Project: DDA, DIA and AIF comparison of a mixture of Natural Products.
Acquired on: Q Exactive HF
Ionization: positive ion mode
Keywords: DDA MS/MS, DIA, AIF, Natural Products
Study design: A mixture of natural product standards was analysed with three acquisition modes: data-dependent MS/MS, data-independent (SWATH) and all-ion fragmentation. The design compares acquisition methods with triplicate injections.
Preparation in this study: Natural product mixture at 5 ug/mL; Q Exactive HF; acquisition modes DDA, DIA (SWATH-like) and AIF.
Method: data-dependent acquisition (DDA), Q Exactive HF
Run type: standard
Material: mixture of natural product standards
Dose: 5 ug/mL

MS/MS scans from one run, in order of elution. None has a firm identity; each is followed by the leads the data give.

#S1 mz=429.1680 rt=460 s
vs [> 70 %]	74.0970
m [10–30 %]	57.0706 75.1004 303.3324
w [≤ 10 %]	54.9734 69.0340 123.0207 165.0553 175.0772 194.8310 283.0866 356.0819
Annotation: Low-mass fragments fit 74.0970 C4H12N+, 69.0340 C4H5O+.

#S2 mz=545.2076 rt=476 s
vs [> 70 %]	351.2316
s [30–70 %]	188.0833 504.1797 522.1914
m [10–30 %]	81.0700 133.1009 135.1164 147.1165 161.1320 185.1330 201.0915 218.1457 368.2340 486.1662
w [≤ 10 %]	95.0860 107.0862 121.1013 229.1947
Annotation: Low-mass fragments fit 133.1009 C10H13+, 121.1013 C9H13+, 107.0862 C8H11+, 95.0860 C7H11+, 81.0700 C6H9+.

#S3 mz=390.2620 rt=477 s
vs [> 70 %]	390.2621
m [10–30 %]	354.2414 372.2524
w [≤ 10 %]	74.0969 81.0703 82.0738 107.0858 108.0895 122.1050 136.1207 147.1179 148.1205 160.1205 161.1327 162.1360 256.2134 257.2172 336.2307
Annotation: Tentative composition C21H37NNaO4+. Estimated probability 0.57.
Fragment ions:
- 74.0969 C4H12N+
- 81.0703 C6H9+
- 107.0858 C8H11+
- 147.1179 C11H15+
- 161.1327 C12H17+
- 372.2524 C21H35NNaO3+ (H2O lost)
- 390.2621 C21H37NNaO4+ (precursor)
